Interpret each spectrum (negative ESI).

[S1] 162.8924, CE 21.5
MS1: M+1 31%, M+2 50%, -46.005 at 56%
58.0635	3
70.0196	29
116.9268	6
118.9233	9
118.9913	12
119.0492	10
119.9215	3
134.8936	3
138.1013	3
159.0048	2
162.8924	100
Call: Reads as inorganic or metal-containing ion. A better scan would help confirm this. Confidence 0.78. Eluted at 352 s.

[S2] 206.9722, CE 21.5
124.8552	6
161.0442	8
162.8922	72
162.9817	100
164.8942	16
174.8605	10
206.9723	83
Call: Reads as inorganic or metal-containing ion. Confidence 0.80. The spectrum may be mixed. Eluted at 351 s.

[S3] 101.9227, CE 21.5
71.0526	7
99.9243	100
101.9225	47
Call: Reads as inorganic or metal-containing ion. Confidence 0.65. The spectrum may be mixed. Eluted at 351 s.

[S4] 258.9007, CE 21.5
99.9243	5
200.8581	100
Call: Reads as inorganic or metal-containing ion. A better scan would help confirm this. Confidence 0.78. Eluted at 352 s.

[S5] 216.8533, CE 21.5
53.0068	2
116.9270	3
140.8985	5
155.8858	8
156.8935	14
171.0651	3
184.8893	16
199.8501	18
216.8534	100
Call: Reads as inorganic or metal-containing ion. Confidence 0.80. Eluted at 357 s.

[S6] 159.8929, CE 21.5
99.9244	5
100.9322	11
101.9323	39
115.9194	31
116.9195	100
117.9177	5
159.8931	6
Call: Reads as inorganic or metal-containing ion. Confidence 0.80. The spectrum may be mixed. Eluted at 359 s.

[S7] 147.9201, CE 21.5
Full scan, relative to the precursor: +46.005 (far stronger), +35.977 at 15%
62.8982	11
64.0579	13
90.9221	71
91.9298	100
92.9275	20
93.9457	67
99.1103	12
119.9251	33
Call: Reads as inorganic or metal-containing ion. Confidence 0.80. Eluted at 357 s.

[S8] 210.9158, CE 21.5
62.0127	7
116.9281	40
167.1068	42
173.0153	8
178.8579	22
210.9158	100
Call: Reads as inorganic or metal-containing ion. A better scan would help confirm this. Confidence 0.78. Eluted at 351 s.

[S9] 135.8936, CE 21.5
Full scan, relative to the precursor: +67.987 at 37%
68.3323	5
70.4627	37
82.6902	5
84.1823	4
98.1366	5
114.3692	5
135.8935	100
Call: Reads as inorganic or metal-containing ion. A better scan would help confirm this. Confidence 0.78. Eluted at 357 s.

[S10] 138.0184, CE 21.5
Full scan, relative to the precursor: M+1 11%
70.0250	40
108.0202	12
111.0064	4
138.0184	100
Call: Reads as inorganic or metal-containing ion. A better scan would help confirm this. Confidence 0.78. Eluted at 352 s.

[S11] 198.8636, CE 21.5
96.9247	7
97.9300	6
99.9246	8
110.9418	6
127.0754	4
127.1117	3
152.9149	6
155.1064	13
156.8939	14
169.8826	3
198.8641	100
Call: Reads as inorganic or metal-containing ion. Confidence 0.80. The spectrum may be mixed. Eluted at 354 s.

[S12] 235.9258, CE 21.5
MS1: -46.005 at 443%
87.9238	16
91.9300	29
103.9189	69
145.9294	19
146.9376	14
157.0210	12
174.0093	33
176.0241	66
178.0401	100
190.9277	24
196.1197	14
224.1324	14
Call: Reads as inorganic or metal-containing ion. Confidence 0.80. Eluted at 352 s.

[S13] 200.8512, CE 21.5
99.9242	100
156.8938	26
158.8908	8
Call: Reads as inorganic or metal-containing ion. A better scan would help confirm this. Confidence 0.78. The spectrum may be mixed. Eluted at 354 s.

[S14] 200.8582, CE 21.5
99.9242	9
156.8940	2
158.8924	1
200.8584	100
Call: Reads as inorganic or metal-containing ion. Confidence 0.80. Eluted at 360 s.

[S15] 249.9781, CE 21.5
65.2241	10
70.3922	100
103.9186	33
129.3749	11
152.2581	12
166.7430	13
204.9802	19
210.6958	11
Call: Reads as inorganic or metal-containing ion. A better scan would help confirm this. Confidence 0.78. The spectrum may be mixed. Eluted at 351 s.

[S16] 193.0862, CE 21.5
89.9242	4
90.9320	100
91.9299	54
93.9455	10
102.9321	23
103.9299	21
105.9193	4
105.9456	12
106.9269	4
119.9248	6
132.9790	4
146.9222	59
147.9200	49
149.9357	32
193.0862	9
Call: Reads as inorganic or metal-containing ion. Confidence 0.80. The spectrum may be mixed. Eluted at 354 s.

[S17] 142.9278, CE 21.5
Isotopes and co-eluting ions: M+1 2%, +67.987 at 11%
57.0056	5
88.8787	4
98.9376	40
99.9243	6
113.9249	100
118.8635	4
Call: Reads as inorganic or metal-containing ion. Confidence 0.80. Eluted at 354 s.

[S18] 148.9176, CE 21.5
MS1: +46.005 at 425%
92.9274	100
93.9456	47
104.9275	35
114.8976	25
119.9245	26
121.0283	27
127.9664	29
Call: Reads as inorganic or metal-containing ion. A better scan would help confirm this. Confidence 0.78. Eluted at 357 s.

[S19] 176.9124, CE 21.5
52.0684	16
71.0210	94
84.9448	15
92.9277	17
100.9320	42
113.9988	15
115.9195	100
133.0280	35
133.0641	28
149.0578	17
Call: Reads as inorganic or metal-containing ion. A better scan would help confirm this. Confidence 0.78. Eluted at 354 s.

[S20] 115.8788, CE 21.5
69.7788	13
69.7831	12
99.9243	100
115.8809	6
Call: Reads as inorganic or metal-containing ion. A better scan would help confirm this. Confidence 0.78. The spectrum may be mixed. Eluted at 356 s.

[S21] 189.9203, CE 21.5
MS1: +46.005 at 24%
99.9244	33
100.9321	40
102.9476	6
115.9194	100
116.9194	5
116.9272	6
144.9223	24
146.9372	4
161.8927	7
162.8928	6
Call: Reads as inorganic or metal-containing ion. Confidence 0.80. Eluted at 358 s.

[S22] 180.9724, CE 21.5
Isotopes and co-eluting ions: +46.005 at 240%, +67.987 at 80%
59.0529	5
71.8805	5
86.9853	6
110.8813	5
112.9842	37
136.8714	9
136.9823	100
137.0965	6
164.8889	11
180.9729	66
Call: Reads as inorganic or metal-containing ion. Confidence 0.80. Eluted at 360 s.

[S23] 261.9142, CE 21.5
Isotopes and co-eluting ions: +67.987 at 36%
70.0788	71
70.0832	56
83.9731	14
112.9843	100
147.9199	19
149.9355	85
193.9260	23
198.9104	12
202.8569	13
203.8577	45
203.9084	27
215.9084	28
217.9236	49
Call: Reads as inorganic or metal-containing ion. Confidence 0.80. Eluted at 360 s.

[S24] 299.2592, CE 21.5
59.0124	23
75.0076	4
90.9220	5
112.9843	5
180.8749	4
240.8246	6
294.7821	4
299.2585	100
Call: Ion formula probably C18H35O3-. The spectrum may be mixed. Eluted at 356 s.

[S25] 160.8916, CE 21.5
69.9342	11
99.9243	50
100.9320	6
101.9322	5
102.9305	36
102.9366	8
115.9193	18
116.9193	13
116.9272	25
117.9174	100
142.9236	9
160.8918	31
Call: Reads as inorganic or metal-containing ion. Confidence 0.80. The spectrum may be mixed. Eluted at 353 s.

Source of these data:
Organism: Solanum lycopersicum
Instrument: Thermo Q Exactive Plus Orbitrap
Study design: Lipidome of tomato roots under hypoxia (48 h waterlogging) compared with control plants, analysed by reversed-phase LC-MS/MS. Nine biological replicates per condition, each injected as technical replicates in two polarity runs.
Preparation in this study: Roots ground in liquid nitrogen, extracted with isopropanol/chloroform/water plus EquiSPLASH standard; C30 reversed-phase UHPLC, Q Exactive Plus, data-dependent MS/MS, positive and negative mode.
Material: roots
Extract: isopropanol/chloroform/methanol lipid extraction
Treatment: hypoxia (48 h waterlogging)
Strain: Moneymaker
Method: C30 reversed phase, negative mode
Project: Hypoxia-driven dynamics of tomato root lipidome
